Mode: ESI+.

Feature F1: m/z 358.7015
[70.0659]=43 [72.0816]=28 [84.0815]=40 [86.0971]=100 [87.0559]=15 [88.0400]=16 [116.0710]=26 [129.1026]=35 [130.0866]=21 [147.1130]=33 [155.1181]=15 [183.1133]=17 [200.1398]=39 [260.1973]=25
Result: By mass alone: 147.1130 C6H15N2O2+, 129.1026 C6H13N2O+, 116.0710 C5H10NO2+, 88.0400 C3H6NO2+, 87.0559 C3H7N2O+, 86.0971 C5H12N+, 84.0815 C5H10N+, 72.0816 C4H10N+, 70.0659 C4H8N+. Observed at 464 s.

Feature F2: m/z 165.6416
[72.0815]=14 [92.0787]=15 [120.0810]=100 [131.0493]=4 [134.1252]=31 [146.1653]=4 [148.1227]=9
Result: No annotation. Observed at 467 s.

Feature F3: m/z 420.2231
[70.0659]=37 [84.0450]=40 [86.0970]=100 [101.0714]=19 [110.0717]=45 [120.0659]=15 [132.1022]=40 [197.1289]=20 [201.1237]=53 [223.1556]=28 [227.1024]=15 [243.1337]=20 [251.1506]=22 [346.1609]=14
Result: By mass alone: 120.0659 C4H10NO3+, 110.0717 C5H8N3+, 101.0714 C4H9N2O+, 86.0970 C5H12N+, 84.0450 C4H6NO+, 70.0659 C4H8N+. Observed at 474 s.

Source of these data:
Sample origin: Mus musculus
MS platform: Q-Exactive
Study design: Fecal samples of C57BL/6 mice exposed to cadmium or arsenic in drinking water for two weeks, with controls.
Material: feces
Medium: drinking water
Time: 2 weeks exposure
Strain: C57BL/6
Method: nanoLC Q-Exactive positive DDA
Project: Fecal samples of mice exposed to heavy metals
